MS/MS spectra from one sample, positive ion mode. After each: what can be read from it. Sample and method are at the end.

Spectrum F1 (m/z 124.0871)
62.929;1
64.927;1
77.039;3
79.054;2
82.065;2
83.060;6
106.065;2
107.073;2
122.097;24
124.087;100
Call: Best ion formula, uncertain: C6H10N3+. Observed at 21.3 min.

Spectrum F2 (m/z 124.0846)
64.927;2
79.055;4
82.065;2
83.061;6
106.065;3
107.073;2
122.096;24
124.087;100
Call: Unassigned. Observed at 21.4 min.

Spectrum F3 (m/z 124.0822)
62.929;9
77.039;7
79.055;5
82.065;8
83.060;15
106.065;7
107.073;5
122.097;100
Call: No annotation. Observed at 21.7 min.

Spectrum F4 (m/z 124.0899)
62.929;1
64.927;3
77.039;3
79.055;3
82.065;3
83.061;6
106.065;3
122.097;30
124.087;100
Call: Fragments with one fitting formula: 79.055 C6H7+. Observed at 21.9 min.

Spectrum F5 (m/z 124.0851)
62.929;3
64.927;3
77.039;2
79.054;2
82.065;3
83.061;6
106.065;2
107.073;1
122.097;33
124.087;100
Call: Fragments with one fitting formula: 82.065 C5H8N+, 79.054 C6H7+. Observed at 22.0 min.

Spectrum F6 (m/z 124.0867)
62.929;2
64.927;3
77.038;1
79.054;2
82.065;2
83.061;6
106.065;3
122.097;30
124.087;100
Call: Best ion formula, uncertain: C6H10N3+. Observed at 22.0 min.

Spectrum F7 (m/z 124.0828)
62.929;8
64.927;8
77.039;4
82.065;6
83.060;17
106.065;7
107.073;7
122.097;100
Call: Not annotated. Observed at 22.2 min.

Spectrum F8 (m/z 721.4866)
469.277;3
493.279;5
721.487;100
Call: Best ion formula, uncertain: C39H70NaO10+. (p = 0.73). Observed at 22.3 min.
Peak assignments: m/z 721.487 precursor; m/z 493.279 C25H42NaO8+; m/z 469.277 C23H42NaO8+

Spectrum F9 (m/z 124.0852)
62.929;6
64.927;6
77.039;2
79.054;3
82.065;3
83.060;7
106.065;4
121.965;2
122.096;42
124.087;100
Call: Fragments with one fitting formula: 83.060 C4H7N2+, 82.065 C5H8N+, 79.054 C6H7+. Observed at 22.4 min.

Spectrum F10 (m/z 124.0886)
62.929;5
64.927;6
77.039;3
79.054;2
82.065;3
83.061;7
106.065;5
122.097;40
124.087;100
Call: Fragments with one fitting formula: 83.061 C4H7N2+, 82.065 C5H8N+, 79.054 C6H7+, 77.039 C6H5+. Observed at 22.4 min.

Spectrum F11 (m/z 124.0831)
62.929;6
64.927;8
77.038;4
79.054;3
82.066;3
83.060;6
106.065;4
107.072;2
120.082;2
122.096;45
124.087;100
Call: No confident match or formula. Observed at 22.6 min.

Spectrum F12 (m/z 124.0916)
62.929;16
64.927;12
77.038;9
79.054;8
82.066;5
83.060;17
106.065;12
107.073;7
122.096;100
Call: Unknown. Observed at 22.7 min.

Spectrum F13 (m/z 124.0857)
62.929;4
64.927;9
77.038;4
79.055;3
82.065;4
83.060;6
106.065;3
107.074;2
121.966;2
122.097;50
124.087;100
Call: Fragments with one fitting formula: 83.060 C4H7N2+, 82.065 C5H8N+, 79.055 C6H7+, 77.038 C6H5+. Observed at 22.8 min.

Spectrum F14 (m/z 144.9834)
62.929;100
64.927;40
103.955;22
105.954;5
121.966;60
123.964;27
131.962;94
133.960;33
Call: Reads as inorganic or metal-containing ion. (p = 0.80). Observed at 22.9 min.

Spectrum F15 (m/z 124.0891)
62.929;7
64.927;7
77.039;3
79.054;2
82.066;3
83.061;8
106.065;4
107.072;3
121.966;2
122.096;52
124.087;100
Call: Fragments with one fitting formula: 83.061 C4H7N2+, 82.066 C5H8N+. Observed at 22.9 min.

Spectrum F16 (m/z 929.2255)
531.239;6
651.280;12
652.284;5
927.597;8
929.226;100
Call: Reads as siloxane background ion. A better scan would help confirm this. (p = 0.93). Observed at 23.3 min.

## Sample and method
Organism: Pseudo-nitzschia multistriata
Mass spectrometer: Bruker Daltonics maXis series
Preparation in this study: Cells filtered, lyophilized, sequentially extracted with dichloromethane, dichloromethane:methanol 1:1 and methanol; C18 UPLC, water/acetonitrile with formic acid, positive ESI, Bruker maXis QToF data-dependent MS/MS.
Material: cell pellet endo-metabolites
Medium: artificial sea water
Title: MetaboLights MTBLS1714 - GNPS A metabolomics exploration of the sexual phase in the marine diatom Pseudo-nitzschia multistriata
